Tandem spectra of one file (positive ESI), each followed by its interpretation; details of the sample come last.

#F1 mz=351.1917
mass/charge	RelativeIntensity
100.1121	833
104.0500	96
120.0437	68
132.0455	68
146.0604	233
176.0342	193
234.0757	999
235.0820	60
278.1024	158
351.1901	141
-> [M+H]+ of C18H26N2O5; a weak lead is CCN(CC)CCOC(=O)c1ccc(NC(=O)CCC(=O)OC)cc1 or something close to it. (p = 0.51). RT 3.8 min.
Peak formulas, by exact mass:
  100.1121 C6H14N+
  104.0500 C7H6N+
  132.0455 C8H6NO+
  146.0604 C9H8NO+
  176.0342 C9H6NO3+ loss of C9H21NO2
  234.0757 C12H12NO4+ loss of C6H15NO
  278.1024 C14H16NO5+ loss of C4H11N
  351.1901 precursor

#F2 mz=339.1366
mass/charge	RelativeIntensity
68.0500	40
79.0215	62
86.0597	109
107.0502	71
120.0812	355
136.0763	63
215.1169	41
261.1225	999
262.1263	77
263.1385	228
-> Low-mass fragments fit 136.0763 C8H10NO+, 120.0812 C8H10N+, 107.0502 C7H7O+, 86.0597 C4H8NO+. Commonly read as 120.0812 (phenylalanine immonium), though other structures fit. No formula scored well. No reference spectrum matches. RT 3.8 min.

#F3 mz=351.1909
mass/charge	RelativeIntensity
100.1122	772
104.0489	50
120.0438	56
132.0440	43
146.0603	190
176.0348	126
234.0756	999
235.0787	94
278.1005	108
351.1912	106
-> [M+H]+ of C18H26N2O5; a weak lead is CCN(CC)CCOC(=O)c1ccc(NC(=O)CCC(=O)OC)cc1 or something close to it. Class: Benzene and substituted derivatives. (p = 0.51). RT 3.8 min.
Peak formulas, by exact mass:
  100.1122 C6H14N+
  104.0489 C7H6N+
  120.0438 C7H6NO+
  132.0440 C8H6NO+
  146.0603 C9H8NO+
  176.0348 C9H6NO3+ loss of C9H21NO2
  234.0756 C12H12NO4+ loss of C6H15NO
  351.1912 precursor

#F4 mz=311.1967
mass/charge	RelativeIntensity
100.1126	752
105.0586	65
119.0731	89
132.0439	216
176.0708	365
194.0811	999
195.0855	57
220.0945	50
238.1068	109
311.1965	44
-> Tentatively 2-(diethylamino)ethyl 4-(2,3-dihydroxypropylamino)benzoate, CCN(CC)CCOC(=O)c1ccc(NCC(O)CO)cc1 (C16H26N2O4, [M+H]+). Class: Benzene and substituted derivatives. (p = 0.64). RT 3.8 min.
Structure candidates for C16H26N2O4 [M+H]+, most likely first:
  2-(diethylamino)ethyl 4-(2,3-dihydroxypropylamino)benzoate, CCN(CC)CCOC(=O)c1ccc(NCC(O)CO)cc1: 0.64
  other: 0.36
Peak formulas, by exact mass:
  100.1126 C6H14N+
  132.0439 C8H6NO+ loss of C8H21NO3
  194.0811 C10H12NO3+ loss of C6H15NO
  238.1068 C12H16NO4+ loss of C4H11N
  311.1965 precursor

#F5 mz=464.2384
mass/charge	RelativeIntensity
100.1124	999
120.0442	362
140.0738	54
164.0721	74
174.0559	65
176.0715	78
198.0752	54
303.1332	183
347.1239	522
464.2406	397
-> Low-mass fragments fit 100.1124 C6H14N+. Tentative formulas, best first: C23H34N3O7+ (84% of fragment height). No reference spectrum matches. RT 3.8 min.

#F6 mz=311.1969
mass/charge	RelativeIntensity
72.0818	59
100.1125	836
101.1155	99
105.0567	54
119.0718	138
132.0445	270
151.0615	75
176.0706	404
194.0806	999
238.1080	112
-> Low-mass fragments fit 100.1125 C6H14N+, 72.0818 C4H10N+. No formula scored well. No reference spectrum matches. RT 3.8 min.

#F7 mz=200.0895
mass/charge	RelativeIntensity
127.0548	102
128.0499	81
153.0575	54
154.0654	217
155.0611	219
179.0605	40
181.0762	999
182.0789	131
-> No formula scored well. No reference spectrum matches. RT 3.9 min.

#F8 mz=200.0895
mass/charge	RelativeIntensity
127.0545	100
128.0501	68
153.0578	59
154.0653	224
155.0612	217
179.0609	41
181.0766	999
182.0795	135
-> No formula scored well. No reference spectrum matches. RT 3.9 min.

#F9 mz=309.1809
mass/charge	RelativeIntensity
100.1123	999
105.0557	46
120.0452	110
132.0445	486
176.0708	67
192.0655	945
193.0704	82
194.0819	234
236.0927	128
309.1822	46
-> C16H25N2O4+; most likely C16H24N2O4 as [M+H]+. No structure assigned. Class: Benzene and substituted derivatives. (p = 0.79). RT 3.9 min.
Peak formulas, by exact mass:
  100.1123 C6H14N+
  105.0557 C4H9O3+
  120.0452 C7H6NO+ loss of C9H19NO3
  132.0445 C8H6NO+ loss of C8H19NO3
  176.0708 C10H10NO2+ loss of C6H15NO2
  192.0655 C10H10NO3+ loss of C6H15NO
  194.0819 C10H12NO3+ loss of C6H13NO
  236.0927 C12H14NO4+ loss of C4H11N
  309.1822 precursor

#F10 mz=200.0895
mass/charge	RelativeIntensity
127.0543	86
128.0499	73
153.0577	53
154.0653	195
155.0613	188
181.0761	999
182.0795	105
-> No formula scored well. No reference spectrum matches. RT 3.9 min.

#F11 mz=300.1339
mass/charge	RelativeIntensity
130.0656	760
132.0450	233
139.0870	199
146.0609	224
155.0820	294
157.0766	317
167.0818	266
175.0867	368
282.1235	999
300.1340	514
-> [M+H]+ of C16H17N3O3; a weak lead is O=C1C2CC3(O)c4ccccc4NC3N2C(=O)C2CCCN12 or something close to it. Class: Indoles and derivatives. (p = 0.51). RT 3.9 min.
Structure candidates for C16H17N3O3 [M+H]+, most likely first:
  O=C1C2CC3(O)c4ccccc4NC3N2C(=O)C2CCCN12: 0.51
  other: 0.49
Peak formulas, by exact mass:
  130.0656 C9H8N+ loss of C7H10N2O3
  132.0450 C8H6NO+ loss of C8H12N2O2
  139.0870 C7H11N2O+ loss of C9H7NO2
  146.0609 C9H8NO+ loss of C7H10N2O2
  155.0820 C7H11N2O2+ loss of C9H7NO
  157.0766 C10H9N2+ loss of C6H9NO3
  167.0818 C8H11N2O2+ loss of C8H7NO
  175.0867 C10H11N2O+ loss of C6H7NO2
  282.1235 C16H16N3O2+ loss of H2O
  300.1340 precursor

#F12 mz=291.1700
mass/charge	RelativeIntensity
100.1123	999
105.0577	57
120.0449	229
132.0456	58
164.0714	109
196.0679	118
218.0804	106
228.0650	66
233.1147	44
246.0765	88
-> C16H23N2O3+; most likely C16H22N2O3 as [M+H]+. No structure assigned. (p = 0.77). RT 4.0 min.
Structure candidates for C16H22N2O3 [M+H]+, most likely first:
  2-(diethylamino)ethyl 4-(prop-2-enoylamino)benzoate, C=CC(=O)Nc1ccc(C(=O)OCCN(CC)CC)cc1: 0.19
  other: 0.81
Peak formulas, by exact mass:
  100.1123 C6H14N+ loss of C10H9NO3
  120.0449 C7H6NO+ loss of C9H17NO2
  132.0456 C8H6NO+ loss of C8H17NO2
  164.0714 C9H10NO2+ loss of C7H13NO

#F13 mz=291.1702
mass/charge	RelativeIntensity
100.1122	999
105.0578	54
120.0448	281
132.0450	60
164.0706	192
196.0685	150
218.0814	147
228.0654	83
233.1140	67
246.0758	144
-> C16H23N2O3+; most likely C16H22N2O3 as [M+H]+. No structure assigned. (p = 0.77). RT 4.0 min.
Structure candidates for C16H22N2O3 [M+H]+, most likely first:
  2-(diethylamino)ethyl 4-(prop-2-enoylamino)benzoate, C=CC(=O)Nc1ccc(C(=O)OCCN(CC)CC)cc1: 0.19
  other: 0.81
Peak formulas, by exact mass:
  100.1122 C6H14N+ loss of C10H9NO3
  120.0448 C7H6NO+ loss of C9H17NO2
  132.0450 C8H6NO+ loss of C8H17NO2
  164.0706 C9H10NO2+ loss of C7H13NO
  218.0814 C12H12NO3+ loss of C4H11N

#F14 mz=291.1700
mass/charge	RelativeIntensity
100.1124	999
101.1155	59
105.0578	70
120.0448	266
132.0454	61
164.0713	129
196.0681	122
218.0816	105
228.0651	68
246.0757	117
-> C16H23N2O3+; most likely C16H22N2O3 as [M+H]+. No structure assigned. (p = 0.78). RT 4.0 min.
Structure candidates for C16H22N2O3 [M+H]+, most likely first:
  2-(diethylamino)ethyl 4-(prop-2-enoylamino)benzoate, C=CC(=O)Nc1ccc(C(=O)OCCN(CC)CC)cc1: 0.19
  other: 0.81
Peak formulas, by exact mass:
  100.1124 C6H14N+ loss of C10H9NO3
  120.0448 C7H6NO+ loss of C9H17NO2
  132.0454 C8H6NO+ loss of C8H17NO2
  164.0713 C9H10NO2+ loss of C7H13NO
  218.0816 C12H12NO3+ loss of C4H11N

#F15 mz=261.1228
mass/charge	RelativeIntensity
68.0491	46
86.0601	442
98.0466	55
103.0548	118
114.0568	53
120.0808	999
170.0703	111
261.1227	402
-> [M+H]+ of C14H16N2O3, probably cyclo(Phe-4-Hyp), O=C1C(Cc2ccccc2)N=C(O)C2CC(O)CN12. Class: Carboxylic acids and derivatives. (p = 0.72). RT 4.0 min.
Structure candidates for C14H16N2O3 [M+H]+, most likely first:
  cyclo(Phe-4-Hyp), O=C1C(Cc2ccccc2)N=C(O)C2CC(O)CN12: 0.72
  cyclo(-L-Phe-D-6-Hyp), O=C1C(Cc2ccccc2)N=C(O)C2(O)CCCN12: 0.10
  other: 0.18
Peak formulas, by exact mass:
  68.0491 C4H6N+ loss of C10H11NO3
  86.0601 C4H8NO+ loss of C10H9NO2
  103.0548 C8H7+ loss of C6H10N2O3
  120.0808 C8H10N+ phenylalanine immonium
  261.1227 precursor

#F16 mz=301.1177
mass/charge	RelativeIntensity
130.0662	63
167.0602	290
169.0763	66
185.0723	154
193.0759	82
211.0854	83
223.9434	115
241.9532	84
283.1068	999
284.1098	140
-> Best ion formula, uncertain: C16H17N2O4+. The call may need more than this one scan. RT 4.0 min.

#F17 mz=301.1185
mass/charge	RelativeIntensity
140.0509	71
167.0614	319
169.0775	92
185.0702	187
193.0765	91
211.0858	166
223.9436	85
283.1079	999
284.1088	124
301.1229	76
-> Best ion formula, uncertain: C16H17N2O4+. The call may need more than this one scan. (p = 0.69). RT 4.0 min.
Peak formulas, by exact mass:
  140.0509 C10H6N+ loss of C6H11NO4
  167.0614 C11H7N2+ loss of C5H10O4
  169.0775 C11H9N2+ loss of C5H8O4
  193.0765 C13H9N2+ loss of C3H8O4
  211.0858 C10H13NO4+•
  283.1079 C16H15N2O3+ loss of H2O
  301.1229 precursor

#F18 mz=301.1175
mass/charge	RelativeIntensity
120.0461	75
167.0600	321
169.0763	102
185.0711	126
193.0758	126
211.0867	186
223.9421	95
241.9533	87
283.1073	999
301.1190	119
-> Tentatively 3,4,5-trihydroxy-1-(9H-pyrido[3,4-b]indol-1-yl)pentan-1-one, O=C(CC(O)C(O)CO)c1nccc2c1[nH]c1ccccc12 (C16H16N2O4, [M+H]+). Class: Harmala alkaloids. (p = 0.56). RT 4.0 min.
Structure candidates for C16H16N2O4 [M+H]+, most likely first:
  3,4,5-trihydroxy-1-(9H-pyrido[3,4-b]indol-1-yl)pentan-1-one, O=C(CC(O)C(O)CO)c1nccc2c1[nH]c1ccccc12: 0.56
  other: 0.44
Peak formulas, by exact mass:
  167.0600 C11H7N2+ loss of C5H10O4
  169.0763 C11H9N2+ loss of C5H8O4
  185.0711 C11H9N2O+ loss of C5H8O3
  193.0758 C13H9N2+ loss of C3H8O4
  211.0867 C13H11N2O+ loss of C3H6O3
  283.1073 C16H15N2O3+ loss of H2O
  301.1190 precursor

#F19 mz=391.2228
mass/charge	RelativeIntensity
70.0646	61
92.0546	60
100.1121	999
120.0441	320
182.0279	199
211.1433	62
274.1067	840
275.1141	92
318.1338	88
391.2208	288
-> Low-mass fragments fit 100.1121 C6H14N+, 70.0646 C4H8N+. No formula scored well. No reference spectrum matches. RT 4.1 min.

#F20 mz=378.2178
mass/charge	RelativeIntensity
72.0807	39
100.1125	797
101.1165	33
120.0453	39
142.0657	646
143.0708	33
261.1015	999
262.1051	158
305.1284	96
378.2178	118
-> C23H28N3O2+; most likely C23H27N3O2 as [M+H]+. No structure assigned. (p = 0.99). RT 4.1 min.
Structure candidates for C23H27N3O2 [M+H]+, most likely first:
  CCN(CC)CCOC(=O)c1ccc(NCc2cnc3ccccc3c2)cc1 (in silico): 0.12
  other: 0.88
Peak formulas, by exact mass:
  100.1125 C6H14N+
  142.0657 C10H8N+
  305.1284 C19H17N2O2+ loss of C4H11N
  378.2178 precursor

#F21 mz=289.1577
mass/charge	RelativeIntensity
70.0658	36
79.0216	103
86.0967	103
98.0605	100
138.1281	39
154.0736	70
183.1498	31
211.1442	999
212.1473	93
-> Tentative formulas, best first: C13H25N2O3S+ (100% of fragment height). If right, neutral C13H24N2O3S, [M+H]+. Assuming C13H25N2O3S+: fragments: 211.1442 C11H19N2O2+, 98.0605 C5H8NO+, 86.0967 C5H12N+, 79.0216 C2H7OS+. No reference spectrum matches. RT 4.1 min.

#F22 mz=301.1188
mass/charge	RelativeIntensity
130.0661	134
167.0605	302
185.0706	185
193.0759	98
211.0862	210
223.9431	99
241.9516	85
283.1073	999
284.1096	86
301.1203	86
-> Tentatively 3,4,5-trihydroxy-1-(9H-pyrido[3,4-b]indol-1-yl)pentan-1-one, O=C(CC(O)C(O)CO)c1nccc2c1[nH]c1ccccc12 (C16H16N2O4, [M+H]+). Class: Harmala alkaloids. (p = 0.55). RT 4.2 min.
Structure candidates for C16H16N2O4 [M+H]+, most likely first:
  3,4,5-trihydroxy-1-(9H-pyrido[3,4-b]indol-1-yl)pentan-1-one, O=C(CC(O)C(O)CO)c1nccc2c1[nH]c1ccccc12: 0.55
  other: 0.45
Peak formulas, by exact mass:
  130.0661 C9H8N+ loss of C7H9NO4
  167.0605 C11H7N2+ loss of C5H10O4
  185.0706 C11H9N2O+ loss of C5H8O3
  193.0759 C13H9N2+ loss of C3H8O4
  211.0862 C13H11N2O+ loss of C3H6O3
  283.1073 C16H15N2O3+ loss of H2O
  301.1203 precursor

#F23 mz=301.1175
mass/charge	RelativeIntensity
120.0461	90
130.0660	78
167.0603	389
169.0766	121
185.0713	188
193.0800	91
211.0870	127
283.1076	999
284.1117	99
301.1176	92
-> Tentatively 3,4,5-trihydroxy-1-(9H-pyrido[3,4-b]indol-1-yl)pentan-1-one, O=C(CC(O)C(O)CO)c1nccc2c1[nH]c1ccccc12 (C16H16N2O4, [M+H]+). (p = 0.55). RT 4.2 min.
Structure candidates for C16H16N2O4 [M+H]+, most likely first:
  3,4,5-trihydroxy-1-(9H-pyrido[3,4-b]indol-1-yl)pentan-1-one, O=C(CC(O)C(O)CO)c1nccc2c1[nH]c1ccccc12: 0.55
  other: 0.45
Peak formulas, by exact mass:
  130.0660 C9H8N+ loss of C7H9NO4
  167.0603 C11H7N2+ loss of C5H10O4
  169.0766 C11H9N2+ loss of C5H8O4
  185.0713 C11H9N2O+ loss of C5H8O3
  211.0870 C13H11N2O+ loss of C3H6O3
  283.1076 C16H15N2O3+ loss of H2O
  301.1176 precursor

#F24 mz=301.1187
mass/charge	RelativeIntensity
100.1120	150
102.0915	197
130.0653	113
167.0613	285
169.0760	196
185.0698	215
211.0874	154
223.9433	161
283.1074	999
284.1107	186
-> Tentatively 3,4,5-trihydroxy-1-(9H-pyrido[3,4-b]indol-1-yl)pentan-1-one, O=C(CC(O)C(O)CO)c1nccc2c1[nH]c1ccccc12 (C16H16N2O4, [M+H]+). Class: Harmala alkaloids. (p = 0.53). RT 4.2 min.
Structure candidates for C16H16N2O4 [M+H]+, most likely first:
  3,4,5-trihydroxy-1-(9H-pyrido[3,4-b]indol-1-yl)pentan-1-one, O=C(CC(O)C(O)CO)c1nccc2c1[nH]c1ccccc12: 0.53
  other: 0.47
Peak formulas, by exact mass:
  130.0653 C9H8N+ loss of C7H9NO4
  167.0613 C11H7N2+ loss of C5H10O4
  169.0760 C11H9N2+ loss of C5H8O4
  185.0698 C8H11NO4+•
  211.0874 C13H11N2O+ loss of C3H6O3
  283.1074 C16H15N2O3+ loss of H2O

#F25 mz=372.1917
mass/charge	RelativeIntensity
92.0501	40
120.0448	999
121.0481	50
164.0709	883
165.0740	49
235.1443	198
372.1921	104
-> [M+H]+ of C20H25N3O4, probably CCN(CCOC(=O)c1ccc(N)cc1)CCOC(=O)c1ccc(N)cc1. Class: Benzene and substituted derivatives. (p = 0.72). RT 4.2 min.
Structure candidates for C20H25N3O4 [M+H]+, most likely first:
  CCN(CCOC(=O)c1ccc(N)cc1)CCOC(=O)c1ccc(N)cc1: 0.72
  other: 0.28
Peak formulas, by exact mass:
  92.0501 C6H6N+
  120.0448 C7H6NO+
  164.0709 C9H10NO2+
  235.1443 C13H19N2O2+ loss of C7H7NO2
  372.1921 precursor

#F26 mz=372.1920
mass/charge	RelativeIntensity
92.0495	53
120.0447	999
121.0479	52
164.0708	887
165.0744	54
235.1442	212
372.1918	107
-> [M+H]+ of C20H25N3O4, probably CCN(CCOC(=O)c1ccc(N)cc1)CCOC(=O)c1ccc(N)cc1. Class: Benzene and substituted derivatives. (p = 0.72). RT 4.3 min.
Structure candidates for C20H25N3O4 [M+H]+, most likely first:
  CCN(CCOC(=O)c1ccc(N)cc1)CCOC(=O)c1ccc(N)cc1: 0.72
  other: 0.28
Peak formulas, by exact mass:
  92.0495 C6H6N+
  120.0447 C7H6NO+
  164.0708 C9H10NO2+
  235.1442 C13H19N2O2+ loss of C7H7NO2
  372.1918 precursor

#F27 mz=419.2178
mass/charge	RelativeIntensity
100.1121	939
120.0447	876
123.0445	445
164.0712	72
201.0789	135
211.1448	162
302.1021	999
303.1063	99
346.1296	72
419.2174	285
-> Low-mass fragments fit 123.0445 C7H7O2+, 100.1121 C6H14N+. Tentative formulas, best first: C22H31N2O6+ (86% of fragment height). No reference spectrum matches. RT 4.3 min.

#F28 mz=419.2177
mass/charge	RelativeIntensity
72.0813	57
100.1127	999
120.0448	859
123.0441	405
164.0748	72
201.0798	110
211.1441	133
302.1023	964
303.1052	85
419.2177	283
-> Low-mass fragments fit 100.1127 C6H14N+, 72.0813 C4H10N+. Tentative formulas, best first: C22H31N2O6+ (81% of fragment height). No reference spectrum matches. RT 4.3 min.

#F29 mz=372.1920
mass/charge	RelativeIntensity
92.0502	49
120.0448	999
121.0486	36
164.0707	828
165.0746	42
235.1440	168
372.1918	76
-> [M+H]+ of C20H25N3O4, probably CCN(CCOC(=O)c1ccc(N)cc1)CCOC(=O)c1ccc(N)cc1. Class: Benzene and substituted derivatives. (p = 0.72). RT 4.3 min.
Structure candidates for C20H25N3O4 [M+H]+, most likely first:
  CCN(CCOC(=O)c1ccc(N)cc1)CCOC(=O)c1ccc(N)cc1: 0.72
  other: 0.28
Peak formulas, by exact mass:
  92.0502 C6H6N+
  120.0448 C7H6NO+
  164.0707 C9H10NO2+
  235.1440 C13H19N2O2+ loss of C7H7NO2
  372.1918 precursor

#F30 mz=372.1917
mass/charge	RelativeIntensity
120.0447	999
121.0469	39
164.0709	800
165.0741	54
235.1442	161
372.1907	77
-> [M+H]+ of C20H25N3O4, probably CCN(CCOC(=O)c1ccc(N)cc1)CCOC(=O)c1ccc(N)cc1. (p = 0.72). RT 4.3 min.
Structure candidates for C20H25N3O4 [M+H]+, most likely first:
  CCN(CCOC(=O)c1ccc(N)cc1)CCOC(=O)c1ccc(N)cc1: 0.72
  other: 0.28
Peak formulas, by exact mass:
  120.0447 C7H6NO+
  164.0709 C9H10NO2+
  235.1442 C13H19N2O2+ loss of C7H7NO2
  372.1907 precursor

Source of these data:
MS platform: ESI-qQTOF Impact II
Medium: A1
Extract: ethyl acetate crude extract
Method: positive mode UPLC-MS/MS
Run type: medium control
Project: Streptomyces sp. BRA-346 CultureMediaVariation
Tags: Marine Bacteria, Epoxyketone peptides, Proteasome inhibitors, Lipopeptides, Metabolomics, NP3_MS_Workflow
